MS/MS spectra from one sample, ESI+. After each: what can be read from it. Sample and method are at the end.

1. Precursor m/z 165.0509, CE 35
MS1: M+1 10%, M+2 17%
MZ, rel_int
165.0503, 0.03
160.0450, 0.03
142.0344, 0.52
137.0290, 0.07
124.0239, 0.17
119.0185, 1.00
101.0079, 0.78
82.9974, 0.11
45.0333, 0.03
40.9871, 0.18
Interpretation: Probably not a sample metabolite as such: magnesium adduct ion, MgC6H9N2O2+. Confidence 0.65. Elutes at 10.1 min.

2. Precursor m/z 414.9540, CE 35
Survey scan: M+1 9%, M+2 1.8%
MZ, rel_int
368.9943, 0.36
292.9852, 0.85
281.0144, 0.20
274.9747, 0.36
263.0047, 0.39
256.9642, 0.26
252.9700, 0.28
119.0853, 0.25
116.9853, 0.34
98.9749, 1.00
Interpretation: Reads as inorganic or metal-containing ion. Confidence 0.80. Elutes at 10.1 min.

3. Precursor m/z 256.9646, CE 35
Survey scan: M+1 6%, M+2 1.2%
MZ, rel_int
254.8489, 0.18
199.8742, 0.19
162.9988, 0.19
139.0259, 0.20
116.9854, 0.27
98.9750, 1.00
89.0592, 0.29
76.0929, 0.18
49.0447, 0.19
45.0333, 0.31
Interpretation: Small ions: 45.0333 C2H5O+. Elutes at 10.2 min.

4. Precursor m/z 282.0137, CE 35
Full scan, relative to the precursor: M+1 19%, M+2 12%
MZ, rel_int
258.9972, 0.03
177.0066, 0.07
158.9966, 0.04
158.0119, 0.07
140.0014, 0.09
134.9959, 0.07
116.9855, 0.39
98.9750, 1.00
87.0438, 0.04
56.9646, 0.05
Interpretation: Reads as inorganic or metal-containing ion. Confidence 0.80. Elutes at 10.2 min.

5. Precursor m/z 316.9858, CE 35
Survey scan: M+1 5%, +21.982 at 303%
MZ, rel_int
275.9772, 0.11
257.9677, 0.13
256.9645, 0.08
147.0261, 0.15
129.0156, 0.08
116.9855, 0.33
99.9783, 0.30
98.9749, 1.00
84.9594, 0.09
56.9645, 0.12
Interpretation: Reads as inorganic or metal-containing ion. Confidence 0.80. Elutes at 10.2 min.

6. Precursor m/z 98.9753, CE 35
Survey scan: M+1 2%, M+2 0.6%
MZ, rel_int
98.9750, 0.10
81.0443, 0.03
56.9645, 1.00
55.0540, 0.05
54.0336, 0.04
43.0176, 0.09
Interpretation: Mass differences fit C2H2O to 56.9645. Elutes at 10.2 min.

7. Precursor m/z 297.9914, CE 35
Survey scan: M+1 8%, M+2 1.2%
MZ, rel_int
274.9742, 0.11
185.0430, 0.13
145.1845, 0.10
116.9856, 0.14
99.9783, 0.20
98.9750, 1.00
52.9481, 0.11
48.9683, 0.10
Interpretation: Reads as inorganic or metal-containing ion. Confidence 0.80. Elutes at 10.2 min.

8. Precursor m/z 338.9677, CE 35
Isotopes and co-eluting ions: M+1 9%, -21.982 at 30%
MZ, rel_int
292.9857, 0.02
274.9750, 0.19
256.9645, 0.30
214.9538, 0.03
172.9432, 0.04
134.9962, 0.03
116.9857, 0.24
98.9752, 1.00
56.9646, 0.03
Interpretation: Reads as inorganic or metal-containing ion. Confidence 0.80. Elutes at 10.2 min.

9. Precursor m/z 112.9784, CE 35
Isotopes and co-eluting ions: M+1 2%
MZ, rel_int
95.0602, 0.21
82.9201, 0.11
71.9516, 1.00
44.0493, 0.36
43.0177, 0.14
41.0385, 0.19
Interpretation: Unknown. Elutes at 10.2 min.

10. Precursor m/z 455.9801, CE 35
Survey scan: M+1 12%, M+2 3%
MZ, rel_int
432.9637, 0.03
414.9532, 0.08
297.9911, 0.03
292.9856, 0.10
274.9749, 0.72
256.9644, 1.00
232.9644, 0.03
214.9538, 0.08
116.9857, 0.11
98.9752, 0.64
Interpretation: Reads as inorganic or metal-containing ion. Confidence 0.80. Elutes at 10.2 min.

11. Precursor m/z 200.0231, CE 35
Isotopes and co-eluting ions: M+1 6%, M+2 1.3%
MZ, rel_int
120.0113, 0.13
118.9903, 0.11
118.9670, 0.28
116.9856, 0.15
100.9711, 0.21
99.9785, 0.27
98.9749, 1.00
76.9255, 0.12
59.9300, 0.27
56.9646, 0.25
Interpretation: Reads as inorganic or metal-containing ion. Confidence 0.65. Elutes at 10.2 min.

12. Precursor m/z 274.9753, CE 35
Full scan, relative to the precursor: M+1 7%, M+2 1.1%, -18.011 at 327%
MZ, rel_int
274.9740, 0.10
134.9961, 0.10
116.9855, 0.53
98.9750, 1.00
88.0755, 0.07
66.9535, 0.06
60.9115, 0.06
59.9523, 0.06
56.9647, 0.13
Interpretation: Reads as inorganic or metal-containing ion. Confidence 0.80. Elutes at 10.2 min.

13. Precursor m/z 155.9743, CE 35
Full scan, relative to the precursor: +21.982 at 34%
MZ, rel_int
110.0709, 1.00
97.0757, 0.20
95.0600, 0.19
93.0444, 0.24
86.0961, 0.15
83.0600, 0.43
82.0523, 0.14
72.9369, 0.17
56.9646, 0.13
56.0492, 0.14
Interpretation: Not annotated. Elutes at 10.2 min.

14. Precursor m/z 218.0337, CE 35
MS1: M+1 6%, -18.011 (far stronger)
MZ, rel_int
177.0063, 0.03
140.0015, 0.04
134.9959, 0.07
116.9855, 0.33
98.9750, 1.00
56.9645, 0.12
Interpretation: Reads as inorganic or metal-containing ion. Confidence 0.80. Elutes at 10.2 min.

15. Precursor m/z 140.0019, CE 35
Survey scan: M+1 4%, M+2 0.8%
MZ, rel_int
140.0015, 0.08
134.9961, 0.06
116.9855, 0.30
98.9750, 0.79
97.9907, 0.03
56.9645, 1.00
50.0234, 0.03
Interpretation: Reads as inorganic or metal-containing ion. Confidence 0.80. Elutes at 10.2 min.

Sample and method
Sample origin: Homo sapiens
Acquired on: Thermo Orbitrap Fusion Lumos Tribrid
This injection: clinical group: leukemia, short-term responder to CD19 CAR T therapy; treatment: CD19 CAR T cell therapy; method: HILIC positive; material: bone marrow serum; time: day 28 after CAR T infusion; outcome: Short term responders
Study: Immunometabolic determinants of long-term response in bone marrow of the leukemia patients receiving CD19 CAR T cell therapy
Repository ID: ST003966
